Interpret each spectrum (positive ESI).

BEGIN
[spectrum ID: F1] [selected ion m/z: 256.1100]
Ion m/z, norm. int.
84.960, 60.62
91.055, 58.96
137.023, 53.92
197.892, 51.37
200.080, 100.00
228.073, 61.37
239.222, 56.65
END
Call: Likely inorganic or metal-containing ion. A better scan would help confirm this. Estimated probability 0.78. Retention 736 s.

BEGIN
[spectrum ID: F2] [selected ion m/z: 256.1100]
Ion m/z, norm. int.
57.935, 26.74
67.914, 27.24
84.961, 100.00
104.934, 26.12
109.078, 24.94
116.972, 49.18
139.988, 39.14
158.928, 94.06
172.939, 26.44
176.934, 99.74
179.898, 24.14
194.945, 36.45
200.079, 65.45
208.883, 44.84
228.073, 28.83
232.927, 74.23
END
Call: Likely inorganic or metal-containing ion. A better scan would help confirm this. Estimated probability 0.78. Retention 729 s.

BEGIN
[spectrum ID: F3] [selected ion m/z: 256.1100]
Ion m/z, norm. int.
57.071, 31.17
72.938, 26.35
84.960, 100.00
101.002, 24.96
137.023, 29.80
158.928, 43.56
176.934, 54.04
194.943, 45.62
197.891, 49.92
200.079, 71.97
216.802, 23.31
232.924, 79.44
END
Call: Likely inorganic or metal-containing ion. A better scan would help confirm this. Estimated probability 0.78. Retention 732 s.

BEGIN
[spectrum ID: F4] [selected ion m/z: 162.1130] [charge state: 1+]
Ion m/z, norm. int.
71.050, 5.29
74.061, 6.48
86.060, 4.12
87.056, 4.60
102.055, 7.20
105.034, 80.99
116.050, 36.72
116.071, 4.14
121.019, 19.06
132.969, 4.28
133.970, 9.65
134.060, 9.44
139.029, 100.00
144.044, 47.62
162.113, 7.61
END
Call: Best ion formula, uncertain: C7H16NO3+. Retention 750 s.

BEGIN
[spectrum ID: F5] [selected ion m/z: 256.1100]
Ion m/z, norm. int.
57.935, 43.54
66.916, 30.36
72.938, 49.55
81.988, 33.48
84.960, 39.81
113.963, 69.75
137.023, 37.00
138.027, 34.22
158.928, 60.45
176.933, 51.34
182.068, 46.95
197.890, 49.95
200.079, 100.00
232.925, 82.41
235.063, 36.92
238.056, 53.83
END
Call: Likely inorganic or metal-containing ion. A better scan would help confirm this. Estimated probability 0.78. Retention 733 s.

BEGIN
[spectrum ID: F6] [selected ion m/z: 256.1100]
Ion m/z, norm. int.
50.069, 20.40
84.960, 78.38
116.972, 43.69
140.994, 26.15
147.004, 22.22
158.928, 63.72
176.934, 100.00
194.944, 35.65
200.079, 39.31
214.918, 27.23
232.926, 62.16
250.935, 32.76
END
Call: Likely inorganic or metal-containing ion. A better scan would help confirm this. Estimated probability 0.78. Retention 730 s.

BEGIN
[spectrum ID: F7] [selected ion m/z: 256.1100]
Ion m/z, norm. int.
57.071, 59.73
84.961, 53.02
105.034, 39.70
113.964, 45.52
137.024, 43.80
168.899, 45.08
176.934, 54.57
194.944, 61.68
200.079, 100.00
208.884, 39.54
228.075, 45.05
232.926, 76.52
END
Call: Likely inorganic or metal-containing ion. A better scan would help confirm this. Estimated probability 0.78. Retention 734 s.

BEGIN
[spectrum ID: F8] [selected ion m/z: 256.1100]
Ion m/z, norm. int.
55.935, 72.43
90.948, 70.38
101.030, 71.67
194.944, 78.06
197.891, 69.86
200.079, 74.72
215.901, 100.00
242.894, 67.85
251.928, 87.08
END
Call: Likely inorganic or metal-containing ion. A better scan would help confirm this. Estimated probability 0.78. Retention 740 s.

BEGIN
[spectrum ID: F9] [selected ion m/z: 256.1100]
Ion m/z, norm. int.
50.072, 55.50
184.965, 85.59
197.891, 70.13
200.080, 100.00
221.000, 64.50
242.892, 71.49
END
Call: Likely inorganic or metal-containing ion. A better scan would help confirm this. Estimated probability 0.78. Retention 739 s.

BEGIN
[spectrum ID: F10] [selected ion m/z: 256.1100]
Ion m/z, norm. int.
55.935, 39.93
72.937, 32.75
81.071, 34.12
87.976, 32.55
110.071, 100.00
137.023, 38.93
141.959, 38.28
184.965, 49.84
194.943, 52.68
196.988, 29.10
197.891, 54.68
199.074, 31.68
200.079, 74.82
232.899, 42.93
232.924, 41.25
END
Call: Likely inorganic or metal-containing ion. A better scan would help confirm this. Estimated probability 0.78. Retention 741 s.

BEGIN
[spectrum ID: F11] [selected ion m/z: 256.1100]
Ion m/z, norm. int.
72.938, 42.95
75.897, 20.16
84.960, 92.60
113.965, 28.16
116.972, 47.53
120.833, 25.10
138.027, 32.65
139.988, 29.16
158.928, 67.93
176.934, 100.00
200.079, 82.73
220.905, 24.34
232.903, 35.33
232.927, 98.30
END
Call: Likely inorganic or metal-containing ion. A better scan would help confirm this. Estimated probability 0.78. Retention 730 s.

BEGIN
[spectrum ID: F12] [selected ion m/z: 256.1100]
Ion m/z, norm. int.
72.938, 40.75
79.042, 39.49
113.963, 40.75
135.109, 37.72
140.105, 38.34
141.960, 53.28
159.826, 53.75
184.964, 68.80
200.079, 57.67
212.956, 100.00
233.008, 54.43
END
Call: Likely inorganic or metal-containing ion. A better scan would help confirm this. Estimated probability 0.78. Retention 738 s.

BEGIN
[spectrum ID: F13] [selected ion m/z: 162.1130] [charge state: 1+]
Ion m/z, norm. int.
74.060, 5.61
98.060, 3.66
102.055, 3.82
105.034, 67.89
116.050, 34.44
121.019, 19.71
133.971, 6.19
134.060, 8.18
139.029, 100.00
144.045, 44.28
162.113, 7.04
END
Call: Best ion formula, uncertain: C7H16NO3+. This spectrum alone may not be enough to confirm it. Retention 744 s.

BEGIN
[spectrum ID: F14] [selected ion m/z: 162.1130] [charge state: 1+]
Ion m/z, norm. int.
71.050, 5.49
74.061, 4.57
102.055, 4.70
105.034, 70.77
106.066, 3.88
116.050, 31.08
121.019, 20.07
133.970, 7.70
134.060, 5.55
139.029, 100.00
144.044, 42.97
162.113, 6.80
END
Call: Best ion formula, uncertain: C7H16NO3+. This spectrum alone may not be enough to confirm it. Retention 748 s.

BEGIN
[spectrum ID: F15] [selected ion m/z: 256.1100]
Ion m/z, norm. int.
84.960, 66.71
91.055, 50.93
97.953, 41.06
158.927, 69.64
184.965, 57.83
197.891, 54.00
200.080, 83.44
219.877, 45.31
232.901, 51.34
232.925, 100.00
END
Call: Likely inorganic or metal-containing ion. A better scan would help confirm this. Estimated probability 0.78. Retention 735 s.

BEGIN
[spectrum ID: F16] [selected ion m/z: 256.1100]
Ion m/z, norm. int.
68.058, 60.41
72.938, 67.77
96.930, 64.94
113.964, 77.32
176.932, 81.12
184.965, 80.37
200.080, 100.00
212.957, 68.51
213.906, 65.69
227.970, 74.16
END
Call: Likely inorganic or metal-containing ion. A better scan would help confirm this. Estimated probability 0.78. Retention 738 s.

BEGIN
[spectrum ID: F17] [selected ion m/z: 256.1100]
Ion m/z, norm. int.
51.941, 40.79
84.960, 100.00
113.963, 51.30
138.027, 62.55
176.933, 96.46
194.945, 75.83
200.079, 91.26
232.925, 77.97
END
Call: Likely inorganic or metal-containing ion. A better scan would help confirm this. Estimated probability 0.78. Retention 733 s.

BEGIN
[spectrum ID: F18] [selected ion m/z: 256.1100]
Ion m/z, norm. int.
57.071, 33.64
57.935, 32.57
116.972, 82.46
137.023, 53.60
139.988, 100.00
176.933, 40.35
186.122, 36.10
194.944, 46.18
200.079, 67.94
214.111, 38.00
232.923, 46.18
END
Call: Likely inorganic or metal-containing ion. A better scan would help confirm this. Estimated probability 0.78. Retention 728 s.

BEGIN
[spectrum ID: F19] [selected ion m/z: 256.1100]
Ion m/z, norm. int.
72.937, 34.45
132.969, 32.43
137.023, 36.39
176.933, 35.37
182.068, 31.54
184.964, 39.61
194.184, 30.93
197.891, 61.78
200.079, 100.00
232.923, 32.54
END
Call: Likely inorganic or metal-containing ion. A better scan would help confirm this. Estimated probability 0.78. Retention 737 s.

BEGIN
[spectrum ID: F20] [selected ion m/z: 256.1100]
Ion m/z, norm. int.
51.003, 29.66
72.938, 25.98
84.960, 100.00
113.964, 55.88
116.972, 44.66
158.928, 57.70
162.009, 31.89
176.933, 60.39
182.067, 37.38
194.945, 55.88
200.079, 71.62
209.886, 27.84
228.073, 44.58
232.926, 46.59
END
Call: Likely inorganic or metal-containing ion. A better scan would help confirm this. Estimated probability 0.78. Retention 731 s.

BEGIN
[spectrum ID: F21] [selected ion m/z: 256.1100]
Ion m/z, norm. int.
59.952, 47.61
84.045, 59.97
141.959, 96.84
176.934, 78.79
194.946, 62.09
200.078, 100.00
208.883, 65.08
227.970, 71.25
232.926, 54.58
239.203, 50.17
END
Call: Likely inorganic or metal-containing ion. A better scan would help confirm this. Estimated probability 0.78. Retention 735 s.

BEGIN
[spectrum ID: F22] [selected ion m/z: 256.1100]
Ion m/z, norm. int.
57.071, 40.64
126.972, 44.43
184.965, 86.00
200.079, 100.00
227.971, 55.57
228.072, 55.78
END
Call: Likely inorganic or metal-containing ion. A better scan would help confirm this. Estimated probability 0.78. Retention 737 s.

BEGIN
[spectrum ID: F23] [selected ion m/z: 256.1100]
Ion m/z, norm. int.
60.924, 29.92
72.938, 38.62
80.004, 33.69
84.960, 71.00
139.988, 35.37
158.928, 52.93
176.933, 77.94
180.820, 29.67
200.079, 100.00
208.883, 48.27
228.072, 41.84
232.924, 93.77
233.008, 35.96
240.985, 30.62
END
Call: Likely inorganic or metal-containing ion. A better scan would help confirm this. Estimated probability 0.78. Retention 732 s.

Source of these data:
Source given for the study: chemicals
Instrument: Q Exactive Plus
Sample: treatment: wipe 5 sec; material: phenylacetylglutamine swabbed from metal surface; dose: 10 uM
Dataset: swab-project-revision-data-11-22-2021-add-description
